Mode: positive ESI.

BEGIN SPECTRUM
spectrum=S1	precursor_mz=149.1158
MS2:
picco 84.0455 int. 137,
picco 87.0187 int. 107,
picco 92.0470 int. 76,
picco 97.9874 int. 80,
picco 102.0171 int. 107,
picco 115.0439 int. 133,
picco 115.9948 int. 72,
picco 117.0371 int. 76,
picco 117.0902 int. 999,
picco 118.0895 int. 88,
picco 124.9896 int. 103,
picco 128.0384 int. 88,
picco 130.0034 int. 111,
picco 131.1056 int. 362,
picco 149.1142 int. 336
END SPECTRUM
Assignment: Best ion formula, uncertain: C7H17O3+. The call may need more than this one scan. tR 1.6 min.
Fragment ions: 117.0902 C6H13O2+ loss of CH4O; 131.1056 C7H15O2+ loss of H2O; 149.1142 C7H17O3+ (precursor)

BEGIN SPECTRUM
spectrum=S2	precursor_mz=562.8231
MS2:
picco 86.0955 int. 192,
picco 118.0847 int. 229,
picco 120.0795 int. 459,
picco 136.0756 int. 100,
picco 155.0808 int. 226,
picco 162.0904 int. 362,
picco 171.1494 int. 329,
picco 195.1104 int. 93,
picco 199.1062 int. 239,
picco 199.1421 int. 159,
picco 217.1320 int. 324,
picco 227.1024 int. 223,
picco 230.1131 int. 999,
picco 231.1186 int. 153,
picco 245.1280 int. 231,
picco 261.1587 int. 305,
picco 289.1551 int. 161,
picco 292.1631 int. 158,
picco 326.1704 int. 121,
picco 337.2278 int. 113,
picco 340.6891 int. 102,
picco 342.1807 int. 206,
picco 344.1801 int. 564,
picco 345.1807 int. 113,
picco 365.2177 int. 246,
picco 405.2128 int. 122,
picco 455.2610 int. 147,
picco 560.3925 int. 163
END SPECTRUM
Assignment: By mass alone: 120.0795 C8H10N+, 118.0847 C5H12NO2+, 86.0955 C5H12N+. No formula scored well. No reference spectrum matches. tR 2.8 min.

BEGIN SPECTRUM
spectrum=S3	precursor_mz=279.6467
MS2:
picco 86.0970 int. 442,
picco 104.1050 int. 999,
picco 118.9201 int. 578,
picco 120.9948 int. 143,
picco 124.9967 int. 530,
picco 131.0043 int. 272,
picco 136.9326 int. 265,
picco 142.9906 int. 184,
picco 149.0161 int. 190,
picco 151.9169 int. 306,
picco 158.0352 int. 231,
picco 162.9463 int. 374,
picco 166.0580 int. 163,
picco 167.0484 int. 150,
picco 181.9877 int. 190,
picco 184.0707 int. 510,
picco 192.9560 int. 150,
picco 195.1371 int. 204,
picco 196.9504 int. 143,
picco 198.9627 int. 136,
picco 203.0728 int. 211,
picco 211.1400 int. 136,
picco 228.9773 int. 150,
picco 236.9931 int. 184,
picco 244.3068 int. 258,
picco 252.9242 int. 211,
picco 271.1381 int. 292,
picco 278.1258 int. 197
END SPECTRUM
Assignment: No formula scored well. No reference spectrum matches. tR 4.6 min.

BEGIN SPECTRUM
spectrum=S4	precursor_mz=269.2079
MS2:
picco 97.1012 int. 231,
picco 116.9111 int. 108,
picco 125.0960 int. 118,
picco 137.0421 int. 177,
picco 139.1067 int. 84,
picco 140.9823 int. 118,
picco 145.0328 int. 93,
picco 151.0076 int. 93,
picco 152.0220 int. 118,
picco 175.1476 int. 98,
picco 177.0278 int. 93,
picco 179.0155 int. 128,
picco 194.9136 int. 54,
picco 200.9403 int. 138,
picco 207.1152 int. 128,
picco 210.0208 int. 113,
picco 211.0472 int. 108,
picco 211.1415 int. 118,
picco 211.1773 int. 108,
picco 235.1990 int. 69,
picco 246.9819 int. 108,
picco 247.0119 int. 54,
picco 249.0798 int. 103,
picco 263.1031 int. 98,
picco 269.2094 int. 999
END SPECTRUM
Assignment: No formula scored well. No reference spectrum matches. tR 4.7 min.

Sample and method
Mass spectrometer: maXis
Run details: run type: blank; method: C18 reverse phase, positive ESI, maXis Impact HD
Study: HMP cultures full set
Tags: bacteria, cultures, gut
Accession: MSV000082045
